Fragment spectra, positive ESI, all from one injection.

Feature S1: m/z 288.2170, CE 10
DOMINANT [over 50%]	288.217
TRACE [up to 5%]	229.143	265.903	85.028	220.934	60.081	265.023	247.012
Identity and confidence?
Ion formula C15H30NO4+; adduct and structure open.

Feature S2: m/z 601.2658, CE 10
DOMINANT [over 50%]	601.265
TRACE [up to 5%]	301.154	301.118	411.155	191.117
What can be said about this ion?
C33H37N4O7+; most likely C33H36N4O7 as [M+H]+. No structure assigned. Class: Tetrapyrroles and derivatives. A better scan would help confirm this.
Peaks: 191.117 C11H15N2O+; 301.118 C16H17N2O4+; 301.154 C17H21N2O3+; 411.155 C22H23N2O6+ loss of C11H14N2O; 601.265 C33H37N4O7+ precursor

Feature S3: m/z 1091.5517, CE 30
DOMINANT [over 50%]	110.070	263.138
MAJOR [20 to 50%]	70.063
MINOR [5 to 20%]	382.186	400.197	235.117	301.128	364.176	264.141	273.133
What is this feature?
Best ion formula, uncertain: C51H75N14O11S+.

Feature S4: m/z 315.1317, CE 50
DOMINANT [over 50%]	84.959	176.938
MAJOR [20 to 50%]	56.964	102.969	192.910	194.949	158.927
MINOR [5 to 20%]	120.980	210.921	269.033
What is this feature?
Likely calcium adduct ion: CaC10H28N2O4Cl+.

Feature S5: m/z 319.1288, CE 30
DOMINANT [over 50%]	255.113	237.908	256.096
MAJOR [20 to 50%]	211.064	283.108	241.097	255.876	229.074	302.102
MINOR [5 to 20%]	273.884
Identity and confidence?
Best ion formula, uncertain: C16H19N2O5+.
Peaks: 211.064 C13H9NO2+•; 229.074 C13H11NO3+•; 241.097 C14H13N2O2+ loss of C2H6O3; 255.113 C15H15N2O2+ loss of CH2O2 + H2O; 256.096 C15H14NO3+ loss of CH5NO2; 283.108 C16H15N2O3+ loss of 2 H2O; 302.102 C16H16NO5+ loss of NH3

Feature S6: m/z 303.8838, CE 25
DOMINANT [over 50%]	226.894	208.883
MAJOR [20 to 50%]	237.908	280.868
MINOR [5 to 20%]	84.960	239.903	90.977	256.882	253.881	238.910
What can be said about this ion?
Reads as inorganic or metal-containing ion.

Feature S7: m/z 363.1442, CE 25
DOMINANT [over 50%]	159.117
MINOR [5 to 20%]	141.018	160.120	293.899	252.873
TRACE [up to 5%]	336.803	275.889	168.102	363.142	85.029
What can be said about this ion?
Best ion formula, uncertain: C19H23O7+. A better scan would help confirm this.
Peaks: 141.018 C6H5O4+; 159.117 C12H15+; 363.142 C19H23O7+ precursor

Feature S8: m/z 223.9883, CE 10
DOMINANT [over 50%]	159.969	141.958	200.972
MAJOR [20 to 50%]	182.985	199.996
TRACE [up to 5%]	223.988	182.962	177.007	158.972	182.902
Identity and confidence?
Reads as inorganic or metal-containing ion.

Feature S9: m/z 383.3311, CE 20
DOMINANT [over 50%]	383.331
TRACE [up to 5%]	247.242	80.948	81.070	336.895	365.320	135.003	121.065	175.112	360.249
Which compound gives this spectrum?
Best ion formula, uncertain: C27H43O+.

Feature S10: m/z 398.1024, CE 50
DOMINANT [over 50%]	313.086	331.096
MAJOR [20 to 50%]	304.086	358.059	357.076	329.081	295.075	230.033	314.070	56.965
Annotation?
Reads as metal adduct ion.

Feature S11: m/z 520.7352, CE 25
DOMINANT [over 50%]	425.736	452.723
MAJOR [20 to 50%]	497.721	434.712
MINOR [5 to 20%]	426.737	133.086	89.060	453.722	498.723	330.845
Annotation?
Reads as inorganic or metal-containing ion.

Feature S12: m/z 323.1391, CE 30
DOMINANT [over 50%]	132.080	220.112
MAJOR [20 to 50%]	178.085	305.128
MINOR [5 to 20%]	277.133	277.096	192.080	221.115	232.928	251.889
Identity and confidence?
C19H19N2O3+; most likely C19H18N2O3 as [M+H]+. No structure assigned.
Structure candidates for C19H18N2O3 [M+H]+, most likely first: O=C(CNC(Cc1ccccc1)C(=O)O)c1c[nH]c2ccccc12 (in silico) (19%); other (81%)
Peaks: 132.080 C9H10N+ loss of C10H9NO3; 178.085 C10H12NO2+ loss of C9H7NO; 192.080 C14H10N+ loss of C5H9NO3; 220.112 C16H14N+ loss of C3H5NO3; 277.133 C18H17N2O+ loss of CH2O2; 305.128 C19H17N2O2+ loss of H2O

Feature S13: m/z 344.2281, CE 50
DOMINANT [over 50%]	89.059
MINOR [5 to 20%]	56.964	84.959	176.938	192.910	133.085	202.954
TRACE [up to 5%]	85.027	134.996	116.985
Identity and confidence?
[M+NH4]+ of C14H30O8, probably heptaethylene glycol, OCCOCCOCCOCCOCCOCCOCCO. Class: Organooxygen compounds.
Structure candidates for C14H30O8 [M+NH4]+, most likely first: heptaethylene glycol, OCCOCCOCCOCCOCCOCCOCCO (80%); other (20%)
Peaks: 85.027 C4H5O2+; 89.059 C4H9O2+ from *CCOCCO; 133.085 C6H13O3+ from *CCOCCOCCO

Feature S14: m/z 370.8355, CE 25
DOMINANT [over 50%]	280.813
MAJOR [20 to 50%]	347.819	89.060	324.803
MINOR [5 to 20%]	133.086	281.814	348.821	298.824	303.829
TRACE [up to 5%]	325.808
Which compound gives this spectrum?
Reads as inorganic or metal-containing ion.

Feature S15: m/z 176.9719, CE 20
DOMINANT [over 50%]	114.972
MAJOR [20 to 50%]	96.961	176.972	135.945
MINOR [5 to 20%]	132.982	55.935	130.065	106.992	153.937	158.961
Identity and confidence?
Reads as inorganic or metal-containing ion.

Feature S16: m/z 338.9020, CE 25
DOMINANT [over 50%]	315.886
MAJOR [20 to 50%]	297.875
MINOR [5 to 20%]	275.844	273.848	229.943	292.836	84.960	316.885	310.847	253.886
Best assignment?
Reads as inorganic or metal-containing ion.

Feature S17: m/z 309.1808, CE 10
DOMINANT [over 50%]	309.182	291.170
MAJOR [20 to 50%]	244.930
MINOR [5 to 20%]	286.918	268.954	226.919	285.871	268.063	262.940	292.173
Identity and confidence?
Best ion formula, uncertain: C16H25N2O4+.

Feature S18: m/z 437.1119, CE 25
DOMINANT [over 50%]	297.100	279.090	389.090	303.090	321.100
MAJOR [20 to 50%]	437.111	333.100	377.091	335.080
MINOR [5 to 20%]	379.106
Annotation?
Reads as metal adduct ion.

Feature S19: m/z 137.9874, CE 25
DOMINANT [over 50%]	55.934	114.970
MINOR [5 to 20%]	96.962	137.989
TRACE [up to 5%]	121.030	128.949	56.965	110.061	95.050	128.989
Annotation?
Reads as inorganic or metal-containing ion.

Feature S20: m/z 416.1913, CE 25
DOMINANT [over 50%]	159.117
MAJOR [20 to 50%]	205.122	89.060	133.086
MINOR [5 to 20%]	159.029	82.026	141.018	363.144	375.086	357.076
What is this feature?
C19H30NO9+; most likely C19H26O9 as [M+NH4]+. No structure assigned. A better scan would help confirm this.
Peaks: 89.060 C4H9O2+; 133.086 C6H13O3+; 141.018 C6H5O4+; 159.029 C6H7O5+; 159.117 C12H15+; 205.122 C13H17O2+; 363.144 C19H23O7+ loss of 2 H2O + NH3

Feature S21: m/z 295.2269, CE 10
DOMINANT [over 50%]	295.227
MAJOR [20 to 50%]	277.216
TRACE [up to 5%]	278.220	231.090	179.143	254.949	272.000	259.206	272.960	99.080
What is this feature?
C18H31O3+; most likely C18H30O3 as [M+H]+. No structure assigned. Class: Fatty Acyls.
Peaks: 99.080 C6H11O+ loss of C12H20O2; 179.143 C12H19O+ loss of C6H12O2; 259.206 C18H27O+ loss of 2 H2O; 277.216 C18H29O2+ loss of H2O; 295.227 C18H31O3+ precursor

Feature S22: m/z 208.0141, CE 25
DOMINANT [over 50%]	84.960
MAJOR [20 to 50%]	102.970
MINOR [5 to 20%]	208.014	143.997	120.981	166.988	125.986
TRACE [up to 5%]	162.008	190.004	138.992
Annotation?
Reads as inorganic or metal-containing ion.

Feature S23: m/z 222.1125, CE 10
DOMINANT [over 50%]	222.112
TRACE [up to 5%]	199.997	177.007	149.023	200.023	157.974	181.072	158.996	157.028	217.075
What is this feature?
Best ion formula, uncertain: C12H16NO3+. A better scan would help confirm this.

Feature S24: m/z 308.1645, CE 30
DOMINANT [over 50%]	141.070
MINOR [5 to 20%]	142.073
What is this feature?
Best ion formula, uncertain: C20H22NO2+. Class: Naphthalenes.
Peaks: 141.070 C11H9+ loss of C9H13NO2

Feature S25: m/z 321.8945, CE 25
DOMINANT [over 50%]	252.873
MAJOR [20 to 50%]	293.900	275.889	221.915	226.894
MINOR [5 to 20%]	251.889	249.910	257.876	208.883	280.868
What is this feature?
Reads as inorganic or metal-containing ion.

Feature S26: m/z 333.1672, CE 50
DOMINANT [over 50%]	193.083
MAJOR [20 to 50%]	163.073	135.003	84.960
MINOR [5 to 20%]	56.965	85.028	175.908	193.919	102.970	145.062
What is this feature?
Best ion formula, uncertain: C17H26NaO5+.
Peaks: 85.028 C4H5O2+; 145.062 C8H10NaO+ loss of C9H16O4; 163.073 C8H12NaO2+ loss of C9H14O3; 193.083 C9H14NaO3+ loss of C8H12O2

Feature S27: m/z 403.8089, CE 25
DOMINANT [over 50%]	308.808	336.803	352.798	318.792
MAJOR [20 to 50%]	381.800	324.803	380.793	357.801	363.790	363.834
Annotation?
Reads as inorganic or metal-containing ion.

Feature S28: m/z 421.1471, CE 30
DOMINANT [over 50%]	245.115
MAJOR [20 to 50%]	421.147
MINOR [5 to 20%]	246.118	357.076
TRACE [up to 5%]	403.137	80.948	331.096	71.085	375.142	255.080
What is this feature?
C19H26NaO9+; most likely C19H26O9 as [M+Na]+. No structure assigned.
Peaks: 245.115 C13H18NaO3+ loss of C6H8O6; 403.137 C19H24NaO8+ loss of H2O; 421.147 C19H26NaO9+ precursor

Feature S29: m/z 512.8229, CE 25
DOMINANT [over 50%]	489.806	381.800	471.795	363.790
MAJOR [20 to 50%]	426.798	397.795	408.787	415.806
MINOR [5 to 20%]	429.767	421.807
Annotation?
Reads as inorganic or metal-containing ion.

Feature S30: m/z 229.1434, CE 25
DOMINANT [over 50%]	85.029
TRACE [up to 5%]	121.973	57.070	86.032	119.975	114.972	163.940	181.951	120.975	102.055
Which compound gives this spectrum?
Best ion formula, uncertain: C12H21O4+.
Peaks: 85.029 C4H5O2+ loss of C8H16O2

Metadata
Species named by the depositors: Homo sapiens
Title: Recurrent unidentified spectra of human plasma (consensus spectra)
